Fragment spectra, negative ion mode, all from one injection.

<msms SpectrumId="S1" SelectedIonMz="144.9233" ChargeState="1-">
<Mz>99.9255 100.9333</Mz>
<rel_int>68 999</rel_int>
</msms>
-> Likely inorganic or metal-containing ion. Retention time: 4.5 min. CE 35.

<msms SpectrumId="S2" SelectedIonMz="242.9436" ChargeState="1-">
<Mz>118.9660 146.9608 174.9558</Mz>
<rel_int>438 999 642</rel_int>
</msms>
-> Likely inorganic or metal-containing ion. A better scan would help confirm this. Retention time: 4.6 min. CE 35.

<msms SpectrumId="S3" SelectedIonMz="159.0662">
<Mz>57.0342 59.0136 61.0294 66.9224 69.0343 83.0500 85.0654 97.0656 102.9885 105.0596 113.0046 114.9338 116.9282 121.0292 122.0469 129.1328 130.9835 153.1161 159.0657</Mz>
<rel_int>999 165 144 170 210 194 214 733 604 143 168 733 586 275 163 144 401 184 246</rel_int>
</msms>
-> The ion is C7H11O4-. Some main peaks are unassigned, so the spectrum may be mixed. Retention time: 4.6 min. CE 35.

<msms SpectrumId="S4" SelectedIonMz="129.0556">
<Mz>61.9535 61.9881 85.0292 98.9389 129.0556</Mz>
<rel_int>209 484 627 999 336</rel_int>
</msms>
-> The ion is C6H9O3-. A better scan would help confirm this. Some main peaks are unassigned, so the spectrum may be mixed. Retention time: 4.5 min. CE 35.

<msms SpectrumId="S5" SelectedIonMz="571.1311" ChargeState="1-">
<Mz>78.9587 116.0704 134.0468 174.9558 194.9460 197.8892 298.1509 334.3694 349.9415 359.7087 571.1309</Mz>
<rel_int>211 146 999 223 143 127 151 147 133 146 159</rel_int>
<assignment>"O3P-" "" "C5H4N5-" "" "" "" "" "" "" "" "C19H24N8O11P- precursor"</assignment>
</msms>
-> Tentatively CpA, Nc1ccn(C2OC(CO)C(OP(=O)(O)OCC3OC(n4cnc5c(N)ncnc54)C(O)C3O)C2O)c(=O)n1 or a related isomer (C19H25N8O11P, [M-H]-). Retention time: 4.6 min. CE 35.
Chance of each structure for C19H25N8O11P [M-H]-: CpA, Nc1ccn(C2OC(CO)C(OP(=O)(O)OCC3OC(n4cnc5c(N)ncnc54)C(O)C3O)C2O)c(=O)n1, p=0.12 | Nc1ccn(C2OC(COP(=O)(O)OC3C(CO)OC(n4cnc5c(N)ncnc54)C3O)C(O)C2O)c(=O)n1, p=0.10 | Nc1ccn(C2OC(COP(=O)(O)OC3C(O)C(CO)OC3n3cnc4c(N)ncnc43)C(O)C2O)c(=O)n1, p=0.05 | not listed, p=0.73

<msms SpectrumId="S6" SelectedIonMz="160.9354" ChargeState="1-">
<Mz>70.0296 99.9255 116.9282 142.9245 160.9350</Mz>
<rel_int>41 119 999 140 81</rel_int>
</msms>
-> Likely inorganic or metal-containing ion. Retention time: 4.6 min. CE 35.

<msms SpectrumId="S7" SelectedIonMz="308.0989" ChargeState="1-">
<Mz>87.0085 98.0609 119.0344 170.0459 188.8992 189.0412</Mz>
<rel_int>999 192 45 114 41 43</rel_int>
<assignment>"C3H3O3-" "C5H8NO-" "C4H7O4-" "C7H8NO4-" "" ""</assignment>
</msms>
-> [M-H]- of C11H19NO9; best candidate, uncertain: N-acetylneuraminate, CC(=O)NC1C(O)CC(O)(C(=O)O)OC1C(O)C(O)CO. Class: Organooxygen compounds. Retention time: 4.6 min. CE 35.
Chance of each structure for C11H19NO9 [M-H]-: N-acetylneuraminate, CC(=O)NC1C(O)CC(O)(C(=O)O)OC1C(O)C(O)CO, p=0.52 | Aceneuramic acid, CC(=O)NC(C(O)CC(=O)C(=O)O)C(O)C(O)C(O)CO, p=0.08 | not listed, p=0.40

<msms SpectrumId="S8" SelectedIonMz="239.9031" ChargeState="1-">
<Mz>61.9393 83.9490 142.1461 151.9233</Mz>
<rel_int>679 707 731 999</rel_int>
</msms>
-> Likely inorganic or metal-containing ion. Retention time: 4.5 min. CE 35.

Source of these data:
Species: Homo sapiens
Acquired on: Thermo Fusion Tribrid Orbitrap
Sample metadata: clinical group: ulcerative colitis; material: colon biopsy; treatment: before FMT-AID; chromatography: Reversed phase; ACQUITY UPLC CSH C18 (100 x 1 mm, 1.7 um); sample source: Biopsy
Dataset: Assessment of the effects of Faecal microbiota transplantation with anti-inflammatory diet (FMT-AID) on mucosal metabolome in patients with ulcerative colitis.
